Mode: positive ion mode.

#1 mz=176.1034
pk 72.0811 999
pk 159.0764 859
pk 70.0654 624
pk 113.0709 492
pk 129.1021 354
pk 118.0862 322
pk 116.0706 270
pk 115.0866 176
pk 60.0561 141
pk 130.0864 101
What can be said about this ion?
Losses from the precursor: NH3 to 159.0764. [M+H]+ of C6H13N3O3; best candidate, uncertain: Citrulline, NC(=O)NCCCC(N)C(=O)O. Class: Carboxylic acids and derivatives. Retention time: 0.3 min.
Structure candidates for C6H13N3O3 [M+H]+, most likely first: Citrulline, NC(=O)NCCCC(N)C(=O)O, p=0.62 | none of these, p=0.38

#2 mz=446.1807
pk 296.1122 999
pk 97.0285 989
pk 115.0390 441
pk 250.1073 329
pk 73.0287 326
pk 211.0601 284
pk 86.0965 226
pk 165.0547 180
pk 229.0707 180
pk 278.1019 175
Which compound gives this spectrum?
By mass alone: 115.0390 C5H7O3+, 86.0965 C5H12N+, 73.0287 C3H5O2+. Often a marker: 86.0965 (leucine or isoleucine immonium); isomers are possible. Formula candidates: C23H28NO8+ (93% of fragment height). Retention time: 0.4 min.

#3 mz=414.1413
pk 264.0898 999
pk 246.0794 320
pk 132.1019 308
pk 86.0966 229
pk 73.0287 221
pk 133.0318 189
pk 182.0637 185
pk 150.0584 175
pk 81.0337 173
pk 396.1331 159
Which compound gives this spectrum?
By mass alone: 86.0966 C5H12N+, 81.0337 C5H5O+, 73.0287 C3H5O2+. Often a marker: 86.0966 (leucine or isoleucine immonium); isomers are possible. Formula candidates: C15H28NO10S+ (96% of fragment height). Retention time: 0.4 min.

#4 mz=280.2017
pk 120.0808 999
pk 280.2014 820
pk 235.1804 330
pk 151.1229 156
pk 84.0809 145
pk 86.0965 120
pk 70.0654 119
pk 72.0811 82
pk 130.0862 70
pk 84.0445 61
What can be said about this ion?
Losses from the precursor: CH3NO to 235.1804. By mass alone: 151.1229 C9H15N2+, 86.0965 C5H12N+, 84.0809 C5H10N+, 84.0445 C4H6NO+, 72.0811 C4H10N+, 70.0654 C4H8N+. Formula candidates: C15H26N3O2+ (79% of fragment height). Retention time: 0.5 min.

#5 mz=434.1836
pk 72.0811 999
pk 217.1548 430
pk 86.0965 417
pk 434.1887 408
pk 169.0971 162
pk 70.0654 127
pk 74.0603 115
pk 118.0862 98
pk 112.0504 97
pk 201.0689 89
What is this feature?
By mass alone: 118.0862 C5H12NO2+, 112.0504 C4H6N3O+, 86.0965 C5H12N+, 74.0603 C3H8NO+, 72.0811 C4H10N+, 70.0654 C4H8N+. Often a marker: 86.0965 (leucine or isoleucine immonium); isomers are possible. Formula candidates: C21H29N3O5P+ (100% of fragment height). If right, neutral C21H28N3O5P, [M+H]+. Retention time: 0.5 min.

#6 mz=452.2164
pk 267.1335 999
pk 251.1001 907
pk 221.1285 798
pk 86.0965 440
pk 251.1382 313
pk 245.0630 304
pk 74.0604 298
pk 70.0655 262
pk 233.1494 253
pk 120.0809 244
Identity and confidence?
By mass alone: 86.0965 C5H12N+, 74.0604 C3H8NO+, 70.0655 C4H8N+. Often a marker: 86.0965 (leucine or isoleucine immonium), 70.0655 (proline immonium); isomers are possible. Retention time: 0.6 min.

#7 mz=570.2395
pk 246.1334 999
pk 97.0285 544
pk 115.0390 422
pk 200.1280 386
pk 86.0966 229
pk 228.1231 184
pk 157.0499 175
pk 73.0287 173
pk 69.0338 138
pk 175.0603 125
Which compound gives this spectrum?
Losses from the precursor: C12H20O10 to 246.1334. Likely formula C23H39NO15 ([M+H]+, ion C23H40NO15+). Retention time: 0.7 min.

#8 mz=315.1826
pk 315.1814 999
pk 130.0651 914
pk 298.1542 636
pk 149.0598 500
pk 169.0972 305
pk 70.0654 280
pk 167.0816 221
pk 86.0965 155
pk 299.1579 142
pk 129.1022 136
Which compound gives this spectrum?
Likely formula C17H22N4O2 ([M+H]+, ion C17H23N4O2+). Retention time: 0.7 min.

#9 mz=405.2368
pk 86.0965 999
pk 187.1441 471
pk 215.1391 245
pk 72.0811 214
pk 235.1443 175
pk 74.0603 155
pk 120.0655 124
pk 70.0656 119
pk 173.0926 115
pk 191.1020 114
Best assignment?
By mass alone: 86.0965 C5H12N+, 74.0603 C3H8NO+, 72.0811 C4H10N+, 70.0656 C4H8N+. Often a marker: 86.0965 (leucine or isoleucine immonium); isomers are possible. Formula candidates: C22H33N2O5+ (96% of fragment height). Retention time: 0.8 min.

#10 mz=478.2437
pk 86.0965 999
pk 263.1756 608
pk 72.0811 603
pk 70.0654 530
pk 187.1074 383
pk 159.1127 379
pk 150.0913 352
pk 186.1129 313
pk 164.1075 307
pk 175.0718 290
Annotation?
By mass alone: 164.1075 C10H14NO+, 86.0965 C5H12N+, 72.0811 C4H10N+, 70.0654 C4H8N+. Often a marker: 86.0965 (leucine or isoleucine immonium), 70.0654 (proline immonium); isomers are possible. Retention time: 0.9 min.

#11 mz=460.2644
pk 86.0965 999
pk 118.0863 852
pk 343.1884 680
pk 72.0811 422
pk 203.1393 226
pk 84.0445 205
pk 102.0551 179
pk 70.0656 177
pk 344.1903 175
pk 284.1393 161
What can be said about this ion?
By mass alone: 118.0863 C5H12NO2+, 102.0551 C4H8NO2+, 86.0965 C5H12N+, 84.0445 C4H6NO+, 72.0811 C4H10N+, 70.0656 C4H8N+. Often a marker: 86.0965 (leucine or isoleucine immonium), 84.0445 (glutamate or glutamine fragment), 70.0656 (proline immonium); isomers are possible. Formula candidates: C21H38N3O8+ (95% of fragment height). Retention time: 1.1 min.

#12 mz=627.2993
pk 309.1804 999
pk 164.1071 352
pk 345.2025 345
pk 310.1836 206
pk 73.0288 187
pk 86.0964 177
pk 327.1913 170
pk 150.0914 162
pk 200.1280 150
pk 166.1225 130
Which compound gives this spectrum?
By mass alone: 86.0964 C5H12N+, 73.0288 C3H5O2+. Often a marker: 86.0964 (leucine or isoleucine immonium); isomers are possible. Retention time: 1.1 min.

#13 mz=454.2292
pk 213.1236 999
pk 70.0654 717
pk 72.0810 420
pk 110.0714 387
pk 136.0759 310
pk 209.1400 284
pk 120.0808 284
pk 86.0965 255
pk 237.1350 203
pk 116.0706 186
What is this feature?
Ion formula probably C18H33N5NaO7+. Another ion of the same compound would help confirm this. Retention time: 1.2 min.

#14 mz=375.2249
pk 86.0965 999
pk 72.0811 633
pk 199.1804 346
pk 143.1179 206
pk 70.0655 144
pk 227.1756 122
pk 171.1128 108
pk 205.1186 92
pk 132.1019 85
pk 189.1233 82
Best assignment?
Ion formula probably C16H31N4O6+. This scan alone may not settle the call. Retention time: 1.2 min.

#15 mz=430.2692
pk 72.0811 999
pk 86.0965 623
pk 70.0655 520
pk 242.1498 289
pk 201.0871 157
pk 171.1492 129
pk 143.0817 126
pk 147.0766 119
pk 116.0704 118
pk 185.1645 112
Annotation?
By mass alone: 143.0817 C6H11N2O2+, 116.0704 C5H10NO2+, 86.0965 C5H12N+, 72.0811 C4H10N+, 70.0655 C4H8N+. Often a marker: 86.0965 (leucine or isoleucine immonium), 70.0655 (proline immonium); isomers are possible. Formula candidates: C24H36N3O4+ (100% of fragment height). Retention time: 1.2 min.

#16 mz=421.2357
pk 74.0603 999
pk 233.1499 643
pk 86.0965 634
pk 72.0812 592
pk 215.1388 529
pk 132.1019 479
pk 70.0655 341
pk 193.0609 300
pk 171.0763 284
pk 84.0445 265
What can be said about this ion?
By mass alone: 171.0763 C7H11N2O3+, 86.0965 C5H12N+, 84.0445 C4H6NO+, 74.0603 C3H8NO+, 72.0812 C4H10N+, 70.0655 C4H8N+. Often a marker: 86.0965 (leucine or isoleucine immonium), 84.0445 (glutamate or glutamine fragment), 70.0655 (proline immonium); isomers are possible. Formula candidates: C19H37N2O6S+ (93% of fragment height). Retention time: 1.3 min.

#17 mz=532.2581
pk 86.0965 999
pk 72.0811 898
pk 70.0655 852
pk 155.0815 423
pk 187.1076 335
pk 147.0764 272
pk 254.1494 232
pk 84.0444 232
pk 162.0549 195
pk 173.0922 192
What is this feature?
By mass alone: 147.0764 C5H11N2O3+, 86.0965 C5H12N+, 84.0444 C4H6NO+, 72.0811 C4H10N+, 70.0655 C4H8N+. Often a marker: 86.0965 (leucine or isoleucine immonium), 84.0444 (glutamate or glutamine fragment), 70.0655 (proline immonium); isomers are possible. Retention time: 1.4 min.

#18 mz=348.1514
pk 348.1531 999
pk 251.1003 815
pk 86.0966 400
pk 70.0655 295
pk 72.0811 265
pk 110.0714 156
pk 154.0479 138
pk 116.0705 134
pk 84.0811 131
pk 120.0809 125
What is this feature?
Likely formula C15H23N3O5 ([M+Na]+, ion C15H23N3NaO5+). Retention time: 1.5 min.

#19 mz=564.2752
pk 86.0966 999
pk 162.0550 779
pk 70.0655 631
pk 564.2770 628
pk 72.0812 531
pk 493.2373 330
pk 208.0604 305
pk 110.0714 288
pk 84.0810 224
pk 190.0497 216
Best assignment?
By mass alone: 86.0966 C5H12N+, 84.0810 C5H10N+, 72.0812 C4H10N+, 70.0655 C4H8N+. Often a marker: 86.0966 (leucine or isoleucine immonium), 84.0810 (lysine or pipecolate immonium), 70.0655 (proline immonium); isomers are possible. Retention time: 1.6 min.

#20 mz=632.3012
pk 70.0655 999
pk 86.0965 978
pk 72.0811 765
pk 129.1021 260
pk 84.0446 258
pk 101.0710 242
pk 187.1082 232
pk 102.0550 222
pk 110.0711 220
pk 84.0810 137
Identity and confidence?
By mass alone: 110.0711 C5H8N3+, 102.0550 C4H8NO2+, 101.0710 C4H9N2O+, 86.0965 C5H12N+, 84.0810 C5H10N+, 84.0446 C4H6NO+, 72.0811 C4H10N+, 70.0655 C4H8N+. Often a marker: 110.0711 (histidine immonium), 86.0965 (leucine or isoleucine immonium), 84.0446 (glutamate or glutamine fragment); isomers are possible. Retention time: 1.6 min.

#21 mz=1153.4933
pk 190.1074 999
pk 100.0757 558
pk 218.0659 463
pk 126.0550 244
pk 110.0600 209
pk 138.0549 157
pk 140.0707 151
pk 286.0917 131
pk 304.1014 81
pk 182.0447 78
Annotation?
No annotation. Retention time: 1.8 min.

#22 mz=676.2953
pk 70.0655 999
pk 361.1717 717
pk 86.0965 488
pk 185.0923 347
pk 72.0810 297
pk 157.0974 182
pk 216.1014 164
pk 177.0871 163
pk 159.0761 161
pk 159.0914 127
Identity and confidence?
Likely formula C30H41N7O11 ([M+H]+, ion C30H42N7O11+). Class: Polypeptides. Retention time: 1.8 min.

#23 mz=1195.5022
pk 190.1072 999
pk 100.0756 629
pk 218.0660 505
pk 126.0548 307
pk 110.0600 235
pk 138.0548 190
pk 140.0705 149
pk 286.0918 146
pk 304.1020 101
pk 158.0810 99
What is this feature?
No confident match or formula. Retention time: 2.0 min.

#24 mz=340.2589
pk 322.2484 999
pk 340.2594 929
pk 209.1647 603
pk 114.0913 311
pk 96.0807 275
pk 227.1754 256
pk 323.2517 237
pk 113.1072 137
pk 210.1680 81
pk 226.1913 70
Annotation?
Losses from the precursor: H2O to 322.2484. [M+H]+ of C18H33N3O3; best candidate, uncertain: O=C1CCCCCNC(=O)CCCCCNC(=O)CCCCCN1. Class: Lactams. Retention time: 2.0 min.
Structure candidates for C18H33N3O3 [M+H]+, most likely first: O=C1CCCCCNC(=O)CCCCCNC(=O)CCCCCN1, p=0.57 | none of these, p=0.43

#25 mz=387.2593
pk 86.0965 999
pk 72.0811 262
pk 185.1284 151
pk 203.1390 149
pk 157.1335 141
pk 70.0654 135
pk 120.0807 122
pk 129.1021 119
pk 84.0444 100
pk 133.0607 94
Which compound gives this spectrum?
Likely formula C18H34N4O5 ([M+H]+, ion C18H35N4O5+). Retention time: 2.1 min.
Structure candidates for C18H34N4O5 [M+H]+, most likely first: CCC(C)C(N)C(=O)NC(C)C(=O)NC(C)C(=O)NC(C(=O)O)C(C)CC, p=0.09 | CCC(C)C(NC(=O)C(NC(=O)C(C)NC(=O)C(C)N)C(C)CC)C(=O)O, p=0.06 | CCC(C)C(NC(=O)C(C)NC(=O)C(C)NC(=O)C(N)CC(C)C)C(=O)O (in silico), p=0.03 | none of these, p=0.82

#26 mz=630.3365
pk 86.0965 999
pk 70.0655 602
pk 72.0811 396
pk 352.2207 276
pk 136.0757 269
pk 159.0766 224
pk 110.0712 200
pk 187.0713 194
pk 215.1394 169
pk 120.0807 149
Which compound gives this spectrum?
By mass alone: 86.0965 C5H12N+, 72.0811 C4H10N+, 70.0655 C4H8N+. Often a marker: 86.0965 (leucine or isoleucine immonium), 70.0655 (proline immonium); isomers are possible. Retention time: 2.1 min.

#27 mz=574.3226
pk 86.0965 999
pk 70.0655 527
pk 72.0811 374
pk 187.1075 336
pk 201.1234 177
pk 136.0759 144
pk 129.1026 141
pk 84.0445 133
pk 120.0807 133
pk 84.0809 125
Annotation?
Ion formula probably C27H45N5NaO7+. Another ion of the same compound would help confirm this. Retention time: 2.1 min.

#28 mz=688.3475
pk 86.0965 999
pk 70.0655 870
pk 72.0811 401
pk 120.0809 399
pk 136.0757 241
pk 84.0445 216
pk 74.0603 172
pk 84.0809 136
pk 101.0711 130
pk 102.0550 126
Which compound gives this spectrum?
By mass alone: 102.0550 C4H8NO2+, 101.0711 C4H9N2O+, 86.0965 C5H12N+, 84.0809 C5H10N+, 84.0445 C4H6NO+, 74.0603 C3H8NO+, 72.0811 C4H10N+, 70.0655 C4H8N+. Often a marker: 86.0965 (leucine or isoleucine immonium), 84.0445 (glutamate or glutamine fragment), 70.0655 (proline immonium); isomers are possible. Retention time: 2.2 min.

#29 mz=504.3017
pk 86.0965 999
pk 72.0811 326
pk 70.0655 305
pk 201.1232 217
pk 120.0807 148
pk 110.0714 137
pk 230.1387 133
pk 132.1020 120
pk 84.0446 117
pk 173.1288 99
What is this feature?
Ion formula probably C22H42N5O8+. Another ion of the same compound would help confirm this. Retention time: 2.2 min.

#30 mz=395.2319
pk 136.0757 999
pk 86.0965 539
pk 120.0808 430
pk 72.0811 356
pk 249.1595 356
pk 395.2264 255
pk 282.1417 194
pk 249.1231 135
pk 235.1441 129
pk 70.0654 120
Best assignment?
By mass alone: 86.0965 C5H12N+, 72.0811 C4H10N+, 70.0654 C4H8N+. Often a marker: 86.0965 (leucine or isoleucine immonium); isomers are possible. Formula candidates: C24H31N2O3+ (76% of fragment height). If right, neutral C24H30N2O3, [M+H]+. Retention time: 2.2 min.

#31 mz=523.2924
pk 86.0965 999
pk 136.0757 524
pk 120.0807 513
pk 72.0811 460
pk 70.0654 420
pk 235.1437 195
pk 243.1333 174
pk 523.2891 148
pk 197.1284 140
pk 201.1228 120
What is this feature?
By mass alone: 86.0965 C5H12N+, 72.0811 C4H10N+, 70.0654 C4H8N+. Often a marker: 86.0965 (leucine or isoleucine immonium), 70.0654 (proline immonium); isomers are possible. Retention time: 2.3 min.

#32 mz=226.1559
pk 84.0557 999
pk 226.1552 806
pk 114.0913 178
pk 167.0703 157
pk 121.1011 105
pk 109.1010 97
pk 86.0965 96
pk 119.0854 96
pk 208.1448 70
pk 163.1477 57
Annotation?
By mass alone: 163.1477 C12H19+, 121.1011 C9H13+, 119.0854 C9H11+, 109.1010 C8H13+, 86.0965 C5H12N+. Formula candidates: C11H20N3O2+ (86% of fragment height). Retention time: 2.3 min.

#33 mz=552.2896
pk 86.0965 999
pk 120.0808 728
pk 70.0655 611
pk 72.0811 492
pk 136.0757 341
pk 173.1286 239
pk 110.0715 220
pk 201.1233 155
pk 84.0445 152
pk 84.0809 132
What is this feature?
By mass alone: 86.0965 C5H12N+, 84.0809 C5H10N+, 84.0445 C4H6NO+, 72.0811 C4H10N+, 70.0655 C4H8N+. Often a marker: 86.0965 (leucine or isoleucine immonium), 84.0445 (glutamate or glutamine fragment), 70.0655 (proline immonium); isomers are possible. Retention time: 2.4 min.

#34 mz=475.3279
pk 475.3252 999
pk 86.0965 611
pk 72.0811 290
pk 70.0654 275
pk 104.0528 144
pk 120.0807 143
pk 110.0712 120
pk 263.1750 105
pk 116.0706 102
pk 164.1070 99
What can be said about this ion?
By mass alone: 116.0706 C5H10NO2+, 86.0965 C5H12N+, 72.0811 C4H10N+, 70.0654 C4H8N+. Often a marker: 86.0965 (leucine or isoleucine immonium), 70.0654 (proline immonium); isomers are possible. Formula candidates: C26H43N4O4+ (87% of fragment height). Retention time: 2.4 min.

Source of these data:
Organism or sample type: Mus musculus
MS platform: Q Exactive
Study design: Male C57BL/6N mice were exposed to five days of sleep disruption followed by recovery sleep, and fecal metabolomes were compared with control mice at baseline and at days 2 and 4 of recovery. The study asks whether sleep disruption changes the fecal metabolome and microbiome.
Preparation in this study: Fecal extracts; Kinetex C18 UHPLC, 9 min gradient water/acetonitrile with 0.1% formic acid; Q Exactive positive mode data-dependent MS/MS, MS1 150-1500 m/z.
Method: C18 UHPLC, Q Exactive, positive mode
Material: feces
Strain: C57BL/6N
Data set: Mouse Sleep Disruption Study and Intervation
